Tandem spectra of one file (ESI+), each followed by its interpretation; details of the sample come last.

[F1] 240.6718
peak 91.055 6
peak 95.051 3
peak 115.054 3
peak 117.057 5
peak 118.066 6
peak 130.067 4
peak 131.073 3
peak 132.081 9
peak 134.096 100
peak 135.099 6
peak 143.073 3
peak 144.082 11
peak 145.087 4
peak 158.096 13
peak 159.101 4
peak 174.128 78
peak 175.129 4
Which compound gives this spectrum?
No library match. No formula scored well. Retention time: 9.3 min.

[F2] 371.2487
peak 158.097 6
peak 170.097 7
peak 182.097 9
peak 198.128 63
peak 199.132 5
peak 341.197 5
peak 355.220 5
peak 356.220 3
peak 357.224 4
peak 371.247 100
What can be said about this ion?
Likely formula C26H30N2 ([M+H]+, ion C26H31N2+). Estimated probability 0.82. Retention time: 9.4 min.
Annotated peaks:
158.097 C11H12N+
170.097 C12H12N+
182.097 C13H12N+
198.128 C14H16N+
371.247 C26H31N2+ precursor
Structure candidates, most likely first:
C=C(c1ccc2c(c1)C(C)=CC(C)(C)N2)c1ccc2c(c1)C(C)=CC(C)(C)N2 as [M+H]+ (in silico), p=0.05
CC(=CC1=[N+](C)c2ccccc2C1(C)C)C=C1N(C)c2ccccc2C1(C)C as [M]+, p=0.05
something else, p=0.90

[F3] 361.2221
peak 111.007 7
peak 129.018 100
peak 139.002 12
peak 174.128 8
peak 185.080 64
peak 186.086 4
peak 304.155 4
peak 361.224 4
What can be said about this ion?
[M+H]+ of C18H32O7, probably Tributyl citrate, CCCCOC(=O)CC(O)(CC(=O)OCCCC)C(=O)OCCCC. Likely class: Carboxylic acids and derivatives. Estimated probability 0.80. Retention time: 9.9 min.
Annotated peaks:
129.018 C5H5O4+
185.080 C9H13O4+
361.224 C18H33O7+ precursor
Structure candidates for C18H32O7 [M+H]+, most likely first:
Tributyl citrate, CCCCOC(=O)CC(O)(CC(=O)OCCCC)C(=O)OCCCC, p=0.80
tris(2-methylpropyl) 2-hydroxypropane-1,2,3-tricarboxylate, CC(C)COC(=O)CC(O)(CC(=O)OCC(C)C)C(=O)OCC(C)C, p=0.05
something else, p=0.15

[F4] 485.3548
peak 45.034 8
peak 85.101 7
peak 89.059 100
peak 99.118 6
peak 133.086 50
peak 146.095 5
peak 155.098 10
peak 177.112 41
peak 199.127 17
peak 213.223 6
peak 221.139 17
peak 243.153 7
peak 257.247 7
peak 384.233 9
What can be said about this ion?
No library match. No formula scored well. Small ions: 99.118 C7H15+, 89.059 C4H9O2+, 85.101 C6H13+, 45.034 C2H5O+. Retention time: 10.3 min.

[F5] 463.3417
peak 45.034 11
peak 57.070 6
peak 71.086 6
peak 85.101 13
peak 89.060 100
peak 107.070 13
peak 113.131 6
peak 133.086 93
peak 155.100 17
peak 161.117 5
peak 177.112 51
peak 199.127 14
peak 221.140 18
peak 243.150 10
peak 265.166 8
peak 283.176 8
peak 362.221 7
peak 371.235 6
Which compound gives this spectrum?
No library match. No formula scored well. Small ions: 133.086 C6H13O3+, 107.070 C4H11O3+, 89.060 C4H9O2+, 85.101 C6H13+, 71.086 C5H11+, 57.070 C4H9+, 45.034 C2H5O+. Retention time: 10.3 min.

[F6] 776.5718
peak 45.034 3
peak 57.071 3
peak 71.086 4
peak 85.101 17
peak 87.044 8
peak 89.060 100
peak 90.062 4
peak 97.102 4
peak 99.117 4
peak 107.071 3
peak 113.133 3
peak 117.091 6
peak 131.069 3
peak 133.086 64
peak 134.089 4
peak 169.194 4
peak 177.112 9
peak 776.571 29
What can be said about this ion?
Likely formula C38H78O14 ([M+NH4]+, ion C38H82NO14+). Likely class: Organooxygen compounds. Estimated probability 0.90. Retention time: 10.4 min.
Annotated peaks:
71.086 C5H11+
85.101 C6H13+
87.044 C4H7O2+
89.060 C4H9O2+
117.091 C6H13O2+
133.086 C6H13O3+
177.112 C8H17O4+
776.571 C38H82NO14+ precursor
Structure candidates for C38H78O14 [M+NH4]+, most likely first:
CCCCCCCCCCCCOCCOCCOCCOCCOCCOCCOCCOCCOCCOCCOCCOCCOCCO, p=0.30
something else, p=0.70

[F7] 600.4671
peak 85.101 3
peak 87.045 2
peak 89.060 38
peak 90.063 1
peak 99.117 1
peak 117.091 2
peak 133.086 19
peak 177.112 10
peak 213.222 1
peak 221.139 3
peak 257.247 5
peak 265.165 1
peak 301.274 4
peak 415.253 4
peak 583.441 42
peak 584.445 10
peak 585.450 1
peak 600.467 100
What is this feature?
Tentatively Polidocanol, CCCCCCCCCCCCOCCOCCOCCOCCOCCOCCOCCOCCOCCO or a related isomer (C30H62O10, [M+NH4]+). Estimated probability 0.55. Retention time: 10.4 min.
Annotated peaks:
85.101 C6H13+
87.045 C4H7O2+
89.060 C4H9O2+
117.091 C6H13O2+
133.086 C6H13O3+
177.112 C8H17O4+
221.139 C10H21O5+
257.247 C16H33O2+
301.274 C18H37O3+
415.253 C18H39O10+
583.441 C30H63O10+
600.467 C30H66NO10+ precursor
Structure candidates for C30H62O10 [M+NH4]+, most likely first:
Polidocanol, CCCCCCCCCCCCOCCOCCOCCOCCOCCOCCOCCOCCOCCO, p=0.55
something else, p=0.45

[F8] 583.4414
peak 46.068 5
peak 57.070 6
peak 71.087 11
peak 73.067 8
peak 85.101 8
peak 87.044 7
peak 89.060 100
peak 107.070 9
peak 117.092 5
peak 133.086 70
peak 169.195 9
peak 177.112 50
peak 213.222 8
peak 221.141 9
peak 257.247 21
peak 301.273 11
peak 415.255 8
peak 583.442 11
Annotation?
Tentatively Polidocanol, CCCCCCCCCCCCOCCOCCOCCOCCOCCOCCOCCOCCOCCO or a related isomer (C30H62O10, [M+H]+). Estimated probability 0.56. Retention time: 10.4 min.
Annotated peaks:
57.070 C4H9+
71.087 C5H11+
85.101 C6H13+
87.044 C4H7O2+
89.060 C4H9O2+
107.070 C4H11O3+
117.092 C6H13O2+
133.086 C6H13O3+
169.195 C12H25+
177.112 C8H17O4+
213.222 C14H29O+
257.247 C16H33O2+
301.273 C18H37O3+
415.255 C18H39O10+
583.442 C30H63O10+ precursor
Structure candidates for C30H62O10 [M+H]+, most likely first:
Polidocanol, CCCCCCCCCCCCOCCOCCOCCOCCOCCOCCOCCOCCOCCO, p=0.56
something else, p=0.44

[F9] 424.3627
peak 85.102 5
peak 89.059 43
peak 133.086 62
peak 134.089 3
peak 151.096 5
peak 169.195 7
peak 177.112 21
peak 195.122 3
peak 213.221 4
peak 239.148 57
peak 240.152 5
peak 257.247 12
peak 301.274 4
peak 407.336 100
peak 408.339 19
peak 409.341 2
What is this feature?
Likely Laureth-5, CCCCCCCCCCCCOCCOCCOCCOCCOCCO or a close isomer (C22H46O6, [M+NH4]+). Estimated probability 0.75. Retention time: 10.5 min.
Annotated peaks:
85.102 C6H13+
151.096 C6H15O4+
169.195 C12H25+
213.221 C14H29O+
239.148 C10H23O6+
407.336 C22H47O6+
Structure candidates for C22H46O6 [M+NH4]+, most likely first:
Laureth-5, CCCCCCCCCCCCOCCOCCOCCOCCOCCO, p=0.75
CCCCCCCCCCC(C)OCCOCCOCCOCCOCCO, p=0.04
something else, p=0.21

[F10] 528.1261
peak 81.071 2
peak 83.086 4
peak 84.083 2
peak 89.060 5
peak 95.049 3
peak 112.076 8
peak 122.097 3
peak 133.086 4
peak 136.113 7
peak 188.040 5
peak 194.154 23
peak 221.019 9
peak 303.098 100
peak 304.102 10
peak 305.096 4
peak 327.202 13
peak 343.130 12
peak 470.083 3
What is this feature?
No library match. No formula scored well. Small ions: 136.113 C9H14N+, 112.076 C6H10NO+. Retention time: 10.7 min.

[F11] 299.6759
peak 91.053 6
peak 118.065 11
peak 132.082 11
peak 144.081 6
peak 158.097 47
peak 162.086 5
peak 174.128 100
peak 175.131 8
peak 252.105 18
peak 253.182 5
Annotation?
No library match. No formula scored well. Retention time: 10.7 min.

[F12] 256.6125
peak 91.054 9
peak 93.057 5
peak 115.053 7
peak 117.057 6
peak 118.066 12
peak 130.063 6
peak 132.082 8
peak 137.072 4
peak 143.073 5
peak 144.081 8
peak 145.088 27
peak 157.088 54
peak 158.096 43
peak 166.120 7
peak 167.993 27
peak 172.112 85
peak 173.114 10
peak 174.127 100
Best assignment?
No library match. No formula scored well. Retention time: 10.8 min.

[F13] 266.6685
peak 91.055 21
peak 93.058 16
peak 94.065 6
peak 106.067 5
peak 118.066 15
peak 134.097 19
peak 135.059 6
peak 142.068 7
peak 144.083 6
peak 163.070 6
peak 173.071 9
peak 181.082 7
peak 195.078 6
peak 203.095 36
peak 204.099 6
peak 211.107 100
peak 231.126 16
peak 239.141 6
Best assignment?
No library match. No formula scored well. Retention time: 10.9 min.

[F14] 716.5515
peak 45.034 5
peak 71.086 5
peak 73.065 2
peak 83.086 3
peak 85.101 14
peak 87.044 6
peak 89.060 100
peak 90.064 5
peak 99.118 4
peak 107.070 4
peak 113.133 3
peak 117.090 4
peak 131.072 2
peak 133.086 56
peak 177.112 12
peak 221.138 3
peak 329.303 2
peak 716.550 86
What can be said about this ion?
Tentatively CCCCCCCCCCCCCCOCCOCCOCCOCCOCCOCCOCCOCCOCCOCCOCCO or a related isomer (C36H74O12, [M+NH4]+). Estimated probability 0.55. Retention time: 11.1 min.
Annotated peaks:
45.034 C2H5O+
71.086 C5H11+
85.101 C6H13+
87.044 C4H7O2+
89.060 C4H9O2+
99.118 C7H15+
107.070 C4H11O3+
117.090 C6H13O2+
133.086 C6H13O3+
177.112 C8H17O4+
716.550 C36H78NO12+ precursor
Structure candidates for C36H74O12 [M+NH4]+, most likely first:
CCCCCCCCCCCCCCOCCOCCOCCOCCOCCOCCOCCOCCOCCOCCOCCO, p=0.55
something else, p=0.45

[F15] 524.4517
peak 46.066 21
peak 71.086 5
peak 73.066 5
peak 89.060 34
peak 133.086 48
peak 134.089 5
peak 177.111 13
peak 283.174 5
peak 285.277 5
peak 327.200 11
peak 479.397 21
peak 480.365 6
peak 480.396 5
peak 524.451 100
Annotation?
Likely formula C28H58O7 ([M+NH4]+, ion C28H62NO7+). Estimated probability 0.81. Retention time: 11.2 min.
Annotated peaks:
71.086 C5H11+
73.066 C4H9O+
283.174 C12H27O7+
479.397 C26H55O7+
524.451 C28H62NO7+ precursor
Structure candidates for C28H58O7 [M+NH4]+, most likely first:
CCCCCCCCCCCCCCCCOCCOCCOCCOCCOCCOCCO, p=0.50
something else, p=0.50

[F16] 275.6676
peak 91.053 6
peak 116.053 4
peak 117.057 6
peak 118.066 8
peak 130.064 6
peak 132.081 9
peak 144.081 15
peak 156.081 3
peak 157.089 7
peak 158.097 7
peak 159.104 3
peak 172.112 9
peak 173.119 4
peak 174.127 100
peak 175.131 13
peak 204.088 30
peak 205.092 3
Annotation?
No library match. No formula scored well. Retention time: 11.5 min.

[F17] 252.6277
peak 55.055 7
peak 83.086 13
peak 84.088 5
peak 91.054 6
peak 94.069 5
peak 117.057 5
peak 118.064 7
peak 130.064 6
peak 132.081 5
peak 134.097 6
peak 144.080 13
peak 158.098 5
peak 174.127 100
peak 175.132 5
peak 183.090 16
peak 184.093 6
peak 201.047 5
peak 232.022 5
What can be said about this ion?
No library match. No formula scored well. Retention time: 11.6 min.

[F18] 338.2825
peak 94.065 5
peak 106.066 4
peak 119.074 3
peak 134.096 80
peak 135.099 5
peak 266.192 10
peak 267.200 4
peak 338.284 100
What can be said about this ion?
[M+H]+ of C24H35N, probably CC(C)(C)CC(C)(C)c1ccc(Nc2ccc(C(C)(C)C)cc2)cc1. Likely class: Benzene and substituted derivatives. Estimated probability 0.74. Retention time: 12.0 min.
Annotated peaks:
94.065 C6H8N+
106.066 C7H8N+
134.096 C9H12N+
266.192 C19H24N+ (piece *C(C)(C)c1ccc(Nc2ccc(C(C)(C)C)cc2)cc1)
338.284 C24H36N+ precursor
Structure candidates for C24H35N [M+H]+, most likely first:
CC(C)(C)CC(C)(C)c1ccc(Nc2ccc(C(C)(C)C)cc2)cc1, p=0.74
something else, p=0.26

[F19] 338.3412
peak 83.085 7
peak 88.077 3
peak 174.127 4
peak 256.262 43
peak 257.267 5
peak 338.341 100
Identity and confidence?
Best ion formula, uncertain: C22H44NO+. A better scan would help confirm this. Retention time: 12.0 min.

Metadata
Instrument: ESI-qQTOF Impact II
Run details: run type: medium control; extract: ethyl acetate crude extract; method: positive mode UPLC-MS/MS; medium: ISP2
Title: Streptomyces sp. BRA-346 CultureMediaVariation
Tags: Marine Bacteria, Epoxyketone peptides, Proteasome inhibitors, Lipopeptides, Metabolomics, NP3_MS_Workflow
Accession: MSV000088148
